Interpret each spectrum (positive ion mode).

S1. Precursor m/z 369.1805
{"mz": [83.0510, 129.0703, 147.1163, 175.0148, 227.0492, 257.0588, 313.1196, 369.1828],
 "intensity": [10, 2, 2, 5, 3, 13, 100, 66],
 "annotation": ["", "", "", "", "", "", "C17H17N2O4+ loss of C4H8", "C21H25N2O4+ precursor"]}
ID: Tentative composition C21H25N2O4+. Confidence 0.73. RT 0.8 min.

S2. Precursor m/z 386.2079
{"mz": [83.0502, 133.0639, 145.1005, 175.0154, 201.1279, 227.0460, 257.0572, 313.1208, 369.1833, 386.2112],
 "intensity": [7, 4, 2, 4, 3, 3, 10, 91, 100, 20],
 "annotation": ["", "", "", "C6H8O4P+", "", "", "C11H14O5P+", "C15H22O5P+ loss of C4H11N", "C19H30O5P+ loss of NH3", "C19H33NO5P+ precursor"]}
ID: Tentative composition C19H33NO5P+. Confidence 0.57. RT 0.8 min.

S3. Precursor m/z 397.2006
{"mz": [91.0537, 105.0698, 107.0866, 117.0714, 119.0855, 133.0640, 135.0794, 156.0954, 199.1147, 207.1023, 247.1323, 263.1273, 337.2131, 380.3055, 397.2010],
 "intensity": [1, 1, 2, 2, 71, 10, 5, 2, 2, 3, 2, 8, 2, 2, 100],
 "annotation": ["", "", "", "", "C9H11+", "C9H9O+", "", "", "", "C12H15O3+", "", "C15H19O4+", "", "", "C24H29O5+ precursor"]}
ID: Composition C24H29O5+; not identified further. Confidence 0.94. RT 0.8 min.
Chance of each structure for C24H30O6 [M+H-H2O]+: Dimethyldibenzylidene sorbitol, Cc1ccc(C2OC3COC(c4ccc(C)c(C)c4)OC3C(C(O)CO)O2)cc1C: 21%; Cc1ccc(C)c(C2OC3COC(c4cc(C)ccc4C)OC3C(C(O)CO)O2)c1: 4%; other: 75%

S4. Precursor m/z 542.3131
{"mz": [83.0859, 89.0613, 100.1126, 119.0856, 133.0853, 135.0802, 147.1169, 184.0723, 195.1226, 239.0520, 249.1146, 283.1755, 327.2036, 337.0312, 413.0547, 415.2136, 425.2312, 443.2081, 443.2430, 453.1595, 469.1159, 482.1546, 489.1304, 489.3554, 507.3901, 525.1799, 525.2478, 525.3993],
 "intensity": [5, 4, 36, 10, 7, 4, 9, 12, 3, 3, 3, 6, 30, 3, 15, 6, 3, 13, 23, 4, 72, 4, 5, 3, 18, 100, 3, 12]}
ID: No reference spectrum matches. No confident formula. Low-mass fragments fit 147.1169 C11H15+, 119.0856 C9H11+, 100.1126 C6H14N+. RT 0.8 min.

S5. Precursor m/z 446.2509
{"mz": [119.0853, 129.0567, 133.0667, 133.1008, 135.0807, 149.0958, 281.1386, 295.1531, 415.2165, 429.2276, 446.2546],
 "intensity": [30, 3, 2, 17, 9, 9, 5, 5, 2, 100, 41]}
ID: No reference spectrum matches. No confident formula. Low-mass fragments fit 135.0807 C9H11O+, 133.1008 C10H13+, 119.0853 C9H11+. RT 0.8 min.

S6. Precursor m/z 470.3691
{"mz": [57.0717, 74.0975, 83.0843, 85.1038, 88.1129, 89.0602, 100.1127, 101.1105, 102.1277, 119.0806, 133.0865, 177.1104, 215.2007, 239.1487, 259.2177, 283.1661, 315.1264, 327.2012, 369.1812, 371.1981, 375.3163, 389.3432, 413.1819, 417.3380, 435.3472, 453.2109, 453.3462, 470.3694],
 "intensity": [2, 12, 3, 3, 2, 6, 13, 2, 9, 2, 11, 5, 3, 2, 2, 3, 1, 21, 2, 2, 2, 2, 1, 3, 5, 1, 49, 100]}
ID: Tentative composition C23H52NO8+. This scan alone may not settle the call. RT 0.8 min.

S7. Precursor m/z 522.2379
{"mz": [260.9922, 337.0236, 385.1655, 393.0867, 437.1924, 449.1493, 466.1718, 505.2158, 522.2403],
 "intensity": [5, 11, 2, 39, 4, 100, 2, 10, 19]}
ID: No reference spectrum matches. Ranked ion formulas (unconfirmed): C23H40NO10S+, score 0.38. RT 0.8 min.

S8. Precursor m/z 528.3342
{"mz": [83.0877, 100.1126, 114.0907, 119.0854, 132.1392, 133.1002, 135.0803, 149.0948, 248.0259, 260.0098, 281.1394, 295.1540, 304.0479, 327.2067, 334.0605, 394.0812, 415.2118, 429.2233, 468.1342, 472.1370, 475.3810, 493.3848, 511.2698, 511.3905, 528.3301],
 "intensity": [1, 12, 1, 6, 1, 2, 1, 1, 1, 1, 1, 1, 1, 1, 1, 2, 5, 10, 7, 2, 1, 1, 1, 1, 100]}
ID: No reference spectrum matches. No confident formula. Low-mass fragments fit 132.1392 C7H18NO+, 119.0854 C9H11+, 100.1126 C6H14N+. RT 0.8 min.

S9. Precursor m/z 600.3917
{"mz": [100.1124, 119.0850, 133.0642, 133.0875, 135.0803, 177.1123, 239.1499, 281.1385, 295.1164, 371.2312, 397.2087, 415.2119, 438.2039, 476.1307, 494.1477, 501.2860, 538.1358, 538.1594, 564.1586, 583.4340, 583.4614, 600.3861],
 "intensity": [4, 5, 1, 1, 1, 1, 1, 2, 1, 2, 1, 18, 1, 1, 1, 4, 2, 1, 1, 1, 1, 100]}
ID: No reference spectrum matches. Ranked ion formulas (unconfirmed): C35H54NO7+, score 0.36. Low-mass fragments fit 119.0850 C9H11+, 100.1124 C6H14N+. RT 0.8 min.

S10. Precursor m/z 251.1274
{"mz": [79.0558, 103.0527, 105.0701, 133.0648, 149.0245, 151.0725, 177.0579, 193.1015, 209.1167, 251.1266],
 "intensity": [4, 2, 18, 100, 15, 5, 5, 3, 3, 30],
 "annotation": ["", "", "C8H9+", "C9H9O+", "", "", "", "", "", "C14H19O4+ precursor"]}
ID: Ion C14H19O4+, likely [M+H]+ of C14H18O4; structure open. Confidence 0.81. RT 0.9 min.

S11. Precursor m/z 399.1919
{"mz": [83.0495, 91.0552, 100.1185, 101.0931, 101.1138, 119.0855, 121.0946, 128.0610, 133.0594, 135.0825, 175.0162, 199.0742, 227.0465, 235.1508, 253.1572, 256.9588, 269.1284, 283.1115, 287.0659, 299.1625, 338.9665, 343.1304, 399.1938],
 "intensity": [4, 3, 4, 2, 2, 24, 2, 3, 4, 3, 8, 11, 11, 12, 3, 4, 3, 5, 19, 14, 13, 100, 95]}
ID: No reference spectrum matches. No confident formula. Losses from the precursor: C4H8 to 343.1304. Low-mass fragments fit 119.0855 C9H11+. RT 0.9 min.

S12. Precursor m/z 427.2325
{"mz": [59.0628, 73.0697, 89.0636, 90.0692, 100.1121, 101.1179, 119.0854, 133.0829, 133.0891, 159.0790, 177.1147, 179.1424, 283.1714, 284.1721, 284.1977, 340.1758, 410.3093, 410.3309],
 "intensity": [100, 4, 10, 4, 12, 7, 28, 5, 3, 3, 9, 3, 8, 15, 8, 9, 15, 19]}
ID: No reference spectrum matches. No confident formula. Low-mass fragments fit 119.0854 C9H11+, 100.1121 C6H14N+. RT 0.9 min.

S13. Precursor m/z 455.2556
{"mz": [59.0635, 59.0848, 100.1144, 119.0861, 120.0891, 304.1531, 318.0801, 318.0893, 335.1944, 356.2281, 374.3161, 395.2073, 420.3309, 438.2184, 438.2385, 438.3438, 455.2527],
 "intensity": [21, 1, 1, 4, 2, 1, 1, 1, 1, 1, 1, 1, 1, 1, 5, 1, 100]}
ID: Tentative composition C26H35N2O5+. Another ion of the same compound would help confirm this. RT 0.9 min.

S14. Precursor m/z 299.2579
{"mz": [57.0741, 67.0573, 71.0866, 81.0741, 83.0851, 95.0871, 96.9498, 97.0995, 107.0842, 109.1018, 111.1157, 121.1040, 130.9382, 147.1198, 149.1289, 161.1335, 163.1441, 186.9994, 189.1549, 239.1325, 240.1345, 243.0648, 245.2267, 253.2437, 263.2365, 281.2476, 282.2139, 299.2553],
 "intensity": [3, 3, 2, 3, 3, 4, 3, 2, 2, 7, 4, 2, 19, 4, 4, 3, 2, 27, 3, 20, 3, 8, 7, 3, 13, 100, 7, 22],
 "annotation": ["", "", "", "", "", "", "", "", "", "C8H13+", "", "", "", "", "", "", "", "", "", "", "", "", "C18H29+ loss of 3 H2O", "", "C18H31O+ loss of 2 H2O", "C18H33O2+ loss of H2O", "", "C18H35O3+ precursor"]}
ID: Composition C18H35O3+; not identified further. This scan alone may not settle the call. Confidence 0.98. RT 0.9 min.
Chance of each structure for C18H34O3 [M+H]+: FA 18:1+1O, CCCCCCCCC1OC1CCCCCCCC(=O)O: 25%; 10-Oxooctadecanoic acid, CCCCCCCCC(=O)CCCCCCCCC(=O)O: 16%; 4-Oxooctadecanoic acid, CCCCCCCCCCCCCCC(=O)CCC(=O)O: 3%; other: 56%

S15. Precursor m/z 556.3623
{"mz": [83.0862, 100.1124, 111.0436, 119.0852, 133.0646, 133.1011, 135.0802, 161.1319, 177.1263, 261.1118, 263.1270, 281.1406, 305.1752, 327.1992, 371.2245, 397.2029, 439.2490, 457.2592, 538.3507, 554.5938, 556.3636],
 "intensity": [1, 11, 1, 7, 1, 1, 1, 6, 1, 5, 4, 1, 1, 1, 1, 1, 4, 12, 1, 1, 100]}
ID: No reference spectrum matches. Ranked ion formulas (unconfirmed): C33H50NO6+, score 0.89. If C33H50NO6+: assigned ions: 538.3507 C33H48NO5+, 457.2592 C27H37O6+, 439.2490 C27H35O5+, 397.2029 C24H29O5+, 305.1752 C18H25O4+, 263.1270 C15H19O4+, 261.1118 C15H17O4+, 161.1319 C12H17+, 135.0802 C9H11O+, 133.1011 C10H13+, 133.0646 C9H9O+, 119.0852 C9H11+, 111.0436 C6H7O2+, 100.1124 C6H14N+, 83.0862 C6H11+. Losses from the precursor: H2O to 538.3507. RT 0.9 min.

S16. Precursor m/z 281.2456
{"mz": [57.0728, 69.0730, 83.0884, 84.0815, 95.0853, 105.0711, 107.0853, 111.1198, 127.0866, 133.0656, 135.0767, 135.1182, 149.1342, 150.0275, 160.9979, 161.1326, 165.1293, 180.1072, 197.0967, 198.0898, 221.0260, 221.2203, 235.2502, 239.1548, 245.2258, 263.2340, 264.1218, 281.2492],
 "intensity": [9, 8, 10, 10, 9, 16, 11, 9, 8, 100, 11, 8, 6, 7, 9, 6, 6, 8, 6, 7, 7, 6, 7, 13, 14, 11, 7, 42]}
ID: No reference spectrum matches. No confident formula. Losses from the precursor: H2O to 263.2340. Low-mass fragments fit 107.0853 C8H11+, 95.0853 C7H11+. RT 1.0 min.

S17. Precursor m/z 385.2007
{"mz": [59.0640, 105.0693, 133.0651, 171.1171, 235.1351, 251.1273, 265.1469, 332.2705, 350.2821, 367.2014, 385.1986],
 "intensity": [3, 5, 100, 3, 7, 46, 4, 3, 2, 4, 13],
 "annotation": ["", "C8H9+", "C9H9O+", "", "", "C14H19O4+", "", "", "", "", "C23H29O5+ precursor"]}
ID: Ion C23H29O5+, likely [M+H]+ of C23H28O5; structure open. Confidence 0.86. RT 1.0 min.

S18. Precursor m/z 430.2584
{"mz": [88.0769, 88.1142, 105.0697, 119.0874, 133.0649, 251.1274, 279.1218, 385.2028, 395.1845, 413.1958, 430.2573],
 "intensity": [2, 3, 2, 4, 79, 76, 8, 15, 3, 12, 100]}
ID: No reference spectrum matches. Ranked ion formulas (unconfirmed): C25H36NO5+, score 0.69. If C25H36NO5+: main product ions: 385.2028 C23H29O5+, 279.1218 C15H19O5+, 251.1274 C14H19O4+, 133.0649 C9H9O+. RT 1.0 min.

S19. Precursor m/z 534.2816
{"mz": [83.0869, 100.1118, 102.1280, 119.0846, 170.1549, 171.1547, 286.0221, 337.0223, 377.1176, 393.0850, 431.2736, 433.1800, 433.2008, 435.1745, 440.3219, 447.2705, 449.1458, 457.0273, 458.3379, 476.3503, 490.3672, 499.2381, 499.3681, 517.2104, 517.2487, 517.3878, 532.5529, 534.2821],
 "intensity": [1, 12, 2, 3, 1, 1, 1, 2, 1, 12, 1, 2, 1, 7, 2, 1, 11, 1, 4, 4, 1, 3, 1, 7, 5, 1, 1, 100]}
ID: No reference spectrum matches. No confident formula. Low-mass fragments fit 170.1549 C10H20NO+, 102.1280 C6H16N+, 100.1118 C6H14N+. RT 1.0 min.

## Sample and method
Species: Homo sapiens
Treatment: rest
Method: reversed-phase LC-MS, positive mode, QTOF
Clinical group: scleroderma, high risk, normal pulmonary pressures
Material: plasma
Data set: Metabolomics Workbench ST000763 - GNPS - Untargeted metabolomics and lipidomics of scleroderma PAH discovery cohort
